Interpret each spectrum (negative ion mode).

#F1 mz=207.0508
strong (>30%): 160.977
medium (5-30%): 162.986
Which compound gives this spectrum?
Tentative composition C7H11O7-. Some main peaks are unassigned, so the spectrum may be mixed. Eluted at 5.8 min. CE 35.

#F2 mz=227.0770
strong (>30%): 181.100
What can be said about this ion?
Tentative composition C7H15O8-. Another ion of the same compound would help confirm this. Some main peaks are unassigned, so the spectrum may be mixed. Eluted at 5.8 min. CE 35.

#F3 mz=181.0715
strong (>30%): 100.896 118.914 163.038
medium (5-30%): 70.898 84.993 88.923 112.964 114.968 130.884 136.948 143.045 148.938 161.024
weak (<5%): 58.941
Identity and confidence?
Tentative composition C6H13O6-. Some main peaks are unassigned, so the spectrum may be mixed. Eluted at 5.8 min. CE 35.

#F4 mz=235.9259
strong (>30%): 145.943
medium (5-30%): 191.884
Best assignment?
Reads as inorganic or metal-containing ion. Eluted at 5.8 min. CE 35.

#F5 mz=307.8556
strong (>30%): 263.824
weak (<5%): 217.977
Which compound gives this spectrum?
Reads as inorganic or metal-containing ion. Eluted at 5.8 min. CE 35.

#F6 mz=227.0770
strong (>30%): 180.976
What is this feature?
Tentative composition C7H15O8-. Another ion of the same compound would help confirm this. Some main peaks are unassigned, so the spectrum may be mixed. Eluted at 5.9 min. CE 35.

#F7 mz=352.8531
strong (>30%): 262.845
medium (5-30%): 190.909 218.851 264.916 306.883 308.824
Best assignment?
Reads as inorganic or metal-containing ion. Eluted at 5.9 min. CE 35.

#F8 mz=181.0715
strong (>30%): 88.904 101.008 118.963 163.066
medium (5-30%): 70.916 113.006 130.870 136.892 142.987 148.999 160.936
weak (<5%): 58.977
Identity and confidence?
Tentative composition C6H13O6-. Some main peaks are unassigned, so the spectrum may be mixed. Eluted at 5.9 min. CE 35.

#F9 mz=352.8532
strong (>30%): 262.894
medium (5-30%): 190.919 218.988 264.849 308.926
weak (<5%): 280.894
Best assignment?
Reads as inorganic or metal-containing ion. Eluted at 5.9 min. CE 35.

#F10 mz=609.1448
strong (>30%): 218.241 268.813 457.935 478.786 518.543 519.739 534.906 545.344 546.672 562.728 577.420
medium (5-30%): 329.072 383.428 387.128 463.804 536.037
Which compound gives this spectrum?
Tentative composition C27H29O16-. Some main peaks are unassigned, so the spectrum may be mixed. Eluted at 5.9 min. CE 35.

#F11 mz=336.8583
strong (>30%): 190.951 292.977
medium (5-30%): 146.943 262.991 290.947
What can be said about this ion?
Reads as inorganic or metal-containing ion. Eluted at 5.9 min. CE 35.

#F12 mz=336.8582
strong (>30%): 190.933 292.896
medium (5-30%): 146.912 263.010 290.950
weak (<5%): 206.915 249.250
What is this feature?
Reads as inorganic or metal-containing ion. Eluted at 6.0 min. CE 35.

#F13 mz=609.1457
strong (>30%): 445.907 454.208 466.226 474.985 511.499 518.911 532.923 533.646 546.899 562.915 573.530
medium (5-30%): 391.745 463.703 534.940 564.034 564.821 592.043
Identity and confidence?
Tentative composition C27H29O16-. Some main peaks are unassigned, so the spectrum may be mixed. Eluted at 6.0 min. CE 35.

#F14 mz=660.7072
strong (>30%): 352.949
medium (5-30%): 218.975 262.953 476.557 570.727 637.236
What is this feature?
Reads as inorganic or metal-containing ion. Eluted at 6.0 min. CE 35.

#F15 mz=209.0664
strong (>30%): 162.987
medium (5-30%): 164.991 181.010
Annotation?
Tentative composition C7H13O7-. Another ion of the same compound would help confirm this. Some main peaks are unassigned, so the spectrum may be mixed. Eluted at 6.1 min. CE 35.

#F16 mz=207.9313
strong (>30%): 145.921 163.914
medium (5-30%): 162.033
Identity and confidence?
Reads as inorganic or metal-containing ion. Eluted at 6.1 min. CE 35.

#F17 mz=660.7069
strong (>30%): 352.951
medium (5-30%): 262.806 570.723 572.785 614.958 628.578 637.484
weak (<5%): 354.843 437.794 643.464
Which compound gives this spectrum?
Reads as inorganic or metal-containing ion. Eluted at 6.1 min. CE 35.

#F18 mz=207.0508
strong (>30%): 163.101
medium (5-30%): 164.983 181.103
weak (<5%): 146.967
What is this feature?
Tentative composition C7H11O7-. Some main peaks are unassigned, so the spectrum may be mixed. The spectrum may be mixed. Eluted at 6.1 min. CE 35.

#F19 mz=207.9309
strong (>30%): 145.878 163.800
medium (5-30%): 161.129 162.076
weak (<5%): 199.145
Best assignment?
Reads as inorganic or metal-containing ion. Eluted at 6.1 min. CE 35.

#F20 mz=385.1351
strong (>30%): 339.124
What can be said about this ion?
Tentative composition C14H25O12-. Eluted at 6.2 min. CE 35.

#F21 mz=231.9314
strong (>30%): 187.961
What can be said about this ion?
Reads as inorganic or metal-containing ion. Eluted at 6.2 min. CE 35.

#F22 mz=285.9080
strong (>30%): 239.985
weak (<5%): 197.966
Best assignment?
Reads as inorganic or metal-containing ion. Eluted at 6.2 min. CE 35.

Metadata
Listed for the study as a whole: Petroselinum crispum, blank sample
MS platform: LTQ-FT (Thermo Fisher Scientific)
This injection: cultivar: Paramount; organism: Petroselinum crispum; tissue: root; treatment: cultivation shelf grown, 15N labeled
Dataset: LC-MS analysis of parsley
